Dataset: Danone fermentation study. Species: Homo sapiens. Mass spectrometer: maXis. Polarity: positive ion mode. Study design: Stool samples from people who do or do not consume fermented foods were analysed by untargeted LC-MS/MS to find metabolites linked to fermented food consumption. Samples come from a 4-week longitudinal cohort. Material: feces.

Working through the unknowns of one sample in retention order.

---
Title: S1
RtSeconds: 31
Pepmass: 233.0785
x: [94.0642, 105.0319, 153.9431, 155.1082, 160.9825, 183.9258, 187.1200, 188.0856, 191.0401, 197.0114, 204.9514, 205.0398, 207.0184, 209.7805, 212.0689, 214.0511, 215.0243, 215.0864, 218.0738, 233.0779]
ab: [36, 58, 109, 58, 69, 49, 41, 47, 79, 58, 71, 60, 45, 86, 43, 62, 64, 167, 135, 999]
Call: Tentative composition C11H14NaO4+. This scan alone may not settle the call.

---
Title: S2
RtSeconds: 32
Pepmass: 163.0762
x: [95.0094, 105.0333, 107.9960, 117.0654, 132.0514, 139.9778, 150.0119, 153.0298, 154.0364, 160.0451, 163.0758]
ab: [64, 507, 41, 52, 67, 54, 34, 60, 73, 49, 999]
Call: Tentative composition C10H11O2+. This scan alone may not settle the call. Estimated probability 0.81.
Possible structures for C10H10O2 [M+H]+ (probability): Allyl benzoate, C=CCOC(=O)c1ccccc1, p=0.35; Benzoylacetone, CC(=O)CC(=O)c1ccccc1, p=0.12; other, p=0.53

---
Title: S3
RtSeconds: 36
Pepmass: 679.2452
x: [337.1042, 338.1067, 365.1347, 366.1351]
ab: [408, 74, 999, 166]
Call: Tentative composition C35H35N8O5S+. This scan alone may not settle the call. Estimated probability 0.65.
Possible structures for C35H34N8O5S [M+H]+ (probability): [C-]#[N+]C(=Cc1cc2c(s1)-c1ccc(N(C)CCOC(=O)NCc3ccc(COc4nc(N)nc5nc[nH]c45)cc3)cc1C2(C)C)C(=O)OC, p=0.17; COC(=O)C(C#N)=Cc1cc2c(s1)-c1ccc(N(C)CCOC(=O)NCc3ccc(COc4nc(N)nc5nc[nH]c45)cc3)cc1C2(C)C, p=0.07; other, p=0.76

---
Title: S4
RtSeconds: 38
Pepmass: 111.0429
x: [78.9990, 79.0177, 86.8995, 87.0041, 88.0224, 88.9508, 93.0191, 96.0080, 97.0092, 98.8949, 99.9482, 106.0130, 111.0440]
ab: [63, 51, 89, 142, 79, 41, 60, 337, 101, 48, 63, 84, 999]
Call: Precursor loses CH4O to 79.0177. Small ions: 79.0177 C5H3O+.

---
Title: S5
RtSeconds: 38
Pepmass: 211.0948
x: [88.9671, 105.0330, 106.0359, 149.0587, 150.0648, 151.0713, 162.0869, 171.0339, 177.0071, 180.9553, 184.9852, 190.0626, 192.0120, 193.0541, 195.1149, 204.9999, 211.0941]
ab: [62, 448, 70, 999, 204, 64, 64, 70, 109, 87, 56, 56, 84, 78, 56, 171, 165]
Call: Tentative composition C9H16NaO4+. This scan alone may not settle the call.

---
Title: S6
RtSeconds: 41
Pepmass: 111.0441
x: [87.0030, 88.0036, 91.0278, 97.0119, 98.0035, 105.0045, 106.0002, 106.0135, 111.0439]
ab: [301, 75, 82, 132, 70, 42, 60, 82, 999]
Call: Tentative composition C6H7O2+. This scan alone may not settle the call.

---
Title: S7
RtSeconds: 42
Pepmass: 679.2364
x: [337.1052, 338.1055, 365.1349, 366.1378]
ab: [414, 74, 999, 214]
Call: Formula candidates: C34H40NaO13+, score 0.24.

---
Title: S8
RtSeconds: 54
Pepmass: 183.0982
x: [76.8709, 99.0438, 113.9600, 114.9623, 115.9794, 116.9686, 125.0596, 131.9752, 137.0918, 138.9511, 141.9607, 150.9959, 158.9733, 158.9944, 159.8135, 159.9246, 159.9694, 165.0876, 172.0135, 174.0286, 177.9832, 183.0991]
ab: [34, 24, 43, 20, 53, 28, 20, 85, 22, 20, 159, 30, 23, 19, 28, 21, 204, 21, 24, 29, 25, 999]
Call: Likely inorganic or metal-containing ion. This scan alone may not settle the call. Estimated probability 0.73.

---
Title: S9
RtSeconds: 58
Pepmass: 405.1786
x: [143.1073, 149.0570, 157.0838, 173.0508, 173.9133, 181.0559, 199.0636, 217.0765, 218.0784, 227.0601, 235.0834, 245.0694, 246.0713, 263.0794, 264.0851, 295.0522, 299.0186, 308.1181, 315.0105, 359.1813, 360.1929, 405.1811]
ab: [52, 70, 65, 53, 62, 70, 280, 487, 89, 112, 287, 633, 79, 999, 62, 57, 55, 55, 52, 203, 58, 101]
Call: Tentative composition C24H25N2O4+. This scan alone may not settle the call. Estimated probability 0.64.

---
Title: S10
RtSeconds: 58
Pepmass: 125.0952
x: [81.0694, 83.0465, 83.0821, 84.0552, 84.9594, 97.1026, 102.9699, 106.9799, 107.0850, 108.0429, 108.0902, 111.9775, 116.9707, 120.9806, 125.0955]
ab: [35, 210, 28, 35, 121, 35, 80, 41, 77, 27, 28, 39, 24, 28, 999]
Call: Precursor loses H2O to 107.0850. Composition C8H13O+; not identified further. This scan alone may not settle the call.

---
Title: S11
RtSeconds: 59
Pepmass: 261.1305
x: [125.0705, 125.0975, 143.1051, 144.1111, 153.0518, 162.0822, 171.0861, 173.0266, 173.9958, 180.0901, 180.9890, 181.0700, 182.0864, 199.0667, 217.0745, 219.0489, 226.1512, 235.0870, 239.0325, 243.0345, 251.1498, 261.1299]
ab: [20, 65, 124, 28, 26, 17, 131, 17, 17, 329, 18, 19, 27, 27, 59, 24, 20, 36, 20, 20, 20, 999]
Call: Tentative composition C10H22NaO6+. Another ion of the same compound would help confirm this.

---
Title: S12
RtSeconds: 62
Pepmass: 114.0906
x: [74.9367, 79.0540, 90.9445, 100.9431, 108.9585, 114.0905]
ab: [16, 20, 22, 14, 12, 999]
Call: Precursor loses H2O + NH3 to 79.0540. Composition C6H12NO+; not identified further. This scan alone may not settle the call.

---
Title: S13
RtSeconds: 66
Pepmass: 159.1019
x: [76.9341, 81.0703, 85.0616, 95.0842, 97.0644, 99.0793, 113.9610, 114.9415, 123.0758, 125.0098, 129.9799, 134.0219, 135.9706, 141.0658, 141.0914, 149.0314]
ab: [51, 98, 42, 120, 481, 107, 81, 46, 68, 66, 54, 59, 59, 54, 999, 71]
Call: Precursor loses H2O to 141.0914. Ion C8H15O3+, likely [M+H]+ of C8H14O3; structure open. This scan alone may not settle the call. Estimated probability 0.92.

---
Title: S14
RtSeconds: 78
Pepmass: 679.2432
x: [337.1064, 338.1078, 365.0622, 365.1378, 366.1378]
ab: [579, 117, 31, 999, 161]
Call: Tentative composition C35H35N8O5S+. This scan alone may not settle the call. Estimated probability 0.74.
Possible structures for C35H34N8O5S [M+H]+ (probability): [C-]#[N+]C(=Cc1cc2c(s1)-c1ccc(N(C)CCOC(=O)NCc3ccc(COc4nc(N)nc5nc[nH]c45)cc3)cc1C2(C)C)C(=O)OC, p=0.20; COC(=O)C(C#N)=Cc1cc2c(s1)-c1ccc(N(C)CCOC(=O)NCc3ccc(COc4nc(N)nc5nc[nH]c45)cc3)cc1C2(C)C, p=0.09; other, p=0.71

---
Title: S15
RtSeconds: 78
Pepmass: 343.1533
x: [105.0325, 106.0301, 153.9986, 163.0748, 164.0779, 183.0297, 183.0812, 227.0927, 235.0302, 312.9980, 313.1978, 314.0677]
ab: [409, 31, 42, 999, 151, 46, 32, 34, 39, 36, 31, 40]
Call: [M+H]+ of C20H22O5, probably Di(propylene glycol) dibenzoate, CC(COCC(C)OC(=O)c1ccccc1)OC(=O)c1ccccc1. This scan alone may not settle the call. Estimated probability 0.73.
Possible structures for C20H22O5 [M+H]+ (probability): Di(propylene glycol) dibenzoate, CC(COCC(C)OC(=O)c1ccccc1)OC(=O)c1ccccc1, p=0.73; 2-(2-benzoyloxypropoxy)propyl benzoate, CC(COC(=O)c1ccccc1)OCC(C)OC(=O)c1ccccc1, p=0.05; other, p=0.22

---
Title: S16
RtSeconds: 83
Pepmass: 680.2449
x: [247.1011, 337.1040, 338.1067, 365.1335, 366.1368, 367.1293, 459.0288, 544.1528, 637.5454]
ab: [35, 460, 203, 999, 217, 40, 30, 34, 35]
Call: Tentative composition C35H35N8O5S+. The selected precursor is its M+1 isotope peak. Estimated probability 0.66.

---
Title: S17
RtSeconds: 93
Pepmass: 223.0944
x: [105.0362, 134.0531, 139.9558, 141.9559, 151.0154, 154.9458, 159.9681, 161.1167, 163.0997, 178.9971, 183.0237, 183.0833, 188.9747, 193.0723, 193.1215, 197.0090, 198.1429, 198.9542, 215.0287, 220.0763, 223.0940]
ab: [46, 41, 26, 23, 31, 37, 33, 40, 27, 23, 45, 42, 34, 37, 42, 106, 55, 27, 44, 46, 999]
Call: Tentative composition C10H16NaO4+. This scan alone may not settle the call.

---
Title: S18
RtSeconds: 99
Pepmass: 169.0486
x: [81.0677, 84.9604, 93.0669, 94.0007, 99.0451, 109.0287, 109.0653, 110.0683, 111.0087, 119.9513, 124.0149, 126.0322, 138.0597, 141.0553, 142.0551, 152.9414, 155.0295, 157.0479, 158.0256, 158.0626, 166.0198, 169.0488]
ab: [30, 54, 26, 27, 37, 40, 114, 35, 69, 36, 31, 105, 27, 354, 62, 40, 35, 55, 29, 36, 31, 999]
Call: [M+H]+ of C8H8O4; best candidate, uncertain: 2,6-Dimethoxyquinone, COC1=CC(=O)C=C(OC)C1=O. This scan alone may not settle the call. Estimated probability 0.67.
Possible structures for C8H8O4 [M+H]+ (probability): 2,6-Dimethoxyquinone, COC1=CC(=O)C=C(OC)C1=O, p=0.67; 2,5-Dimethoxy-1,4-benzoquinone, COC1=CC(=O)C(OC)=CC1=O, p=0.07; 3,5-dimethoxycyclohexa-3,5-diene-1,2-dione, COC1=CC(=O)C(=O)C(OC)=C1, p=0.03; 4,5-dimethoxycyclohexa-3,5-diene-1,2-dione, COC1=CC(=O)C(=O)C=C1OC, p=0.03; other, p=0.20

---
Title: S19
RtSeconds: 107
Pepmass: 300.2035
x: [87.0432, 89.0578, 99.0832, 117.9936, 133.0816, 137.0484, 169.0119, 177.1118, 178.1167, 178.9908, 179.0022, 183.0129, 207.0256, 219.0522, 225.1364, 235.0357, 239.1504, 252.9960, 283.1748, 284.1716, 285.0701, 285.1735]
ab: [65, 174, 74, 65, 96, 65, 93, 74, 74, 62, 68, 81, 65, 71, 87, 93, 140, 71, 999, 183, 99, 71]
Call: [M+NH4]+ of C12H26O7; best candidate, uncertain: Hexaethylene glycol, OCCOCCOCCOCCOCCOCCO. This scan alone may not settle the call. Estimated probability 0.53.
Possible structures for C12H26O7 [M+NH4]+ (probability): Hexaethylene glycol, OCCOCCOCCOCCOCCOCCO, p=0.53; other, p=0.47

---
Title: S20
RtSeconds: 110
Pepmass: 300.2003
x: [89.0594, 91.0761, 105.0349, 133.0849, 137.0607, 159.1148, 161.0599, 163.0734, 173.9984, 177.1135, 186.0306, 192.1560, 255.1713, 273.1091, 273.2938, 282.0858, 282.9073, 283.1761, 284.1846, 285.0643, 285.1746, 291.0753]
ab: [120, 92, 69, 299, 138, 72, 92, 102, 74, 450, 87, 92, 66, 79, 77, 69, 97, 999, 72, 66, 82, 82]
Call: [M+NH4]+ of C12H26O7; best candidate, uncertain: Hexaethylene glycol, OCCOCCOCCOCCOCCOCCO. This scan alone may not settle the call. Estimated probability 0.54.
Possible structures for C12H26O7 [M+NH4]+ (probability): Hexaethylene glycol, OCCOCCOCCOCCOCCOCCO, p=0.54; other, p=0.46

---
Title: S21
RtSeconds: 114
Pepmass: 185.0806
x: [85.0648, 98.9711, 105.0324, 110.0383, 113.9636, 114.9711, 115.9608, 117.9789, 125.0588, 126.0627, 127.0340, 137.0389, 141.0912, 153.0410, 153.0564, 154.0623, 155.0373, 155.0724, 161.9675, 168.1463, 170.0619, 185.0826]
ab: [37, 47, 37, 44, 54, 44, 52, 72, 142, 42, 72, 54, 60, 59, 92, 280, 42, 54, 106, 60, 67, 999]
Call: Precursor loses CO2 to 141.0912, C2H4O2 to 125.0588. Small ions: 141.0912 C8H13O2+, 85.0648 C5H9O+.

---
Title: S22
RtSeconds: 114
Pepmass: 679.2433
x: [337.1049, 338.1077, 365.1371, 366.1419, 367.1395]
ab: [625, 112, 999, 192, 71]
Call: Tentative composition C35H35N8O5S+. This scan alone may not settle the call. Estimated probability 0.73.
Possible structures for C35H34N8O5S [M+H]+ (probability): [C-]#[N+]C(=Cc1cc2c(s1)-c1ccc(N(C)CCOC(=O)NCc3ccc(COc4nc(N)nc5nc[nH]c45)cc3)cc1C2(C)C)C(=O)OC, p=0.19; COC(=O)C(C#N)=Cc1cc2c(s1)-c1ccc(N(C)CCOC(=O)NCc3ccc(COc4nc(N)nc5nc[nH]c45)cc3)cc1C2(C)C, p=0.10; other, p=0.71
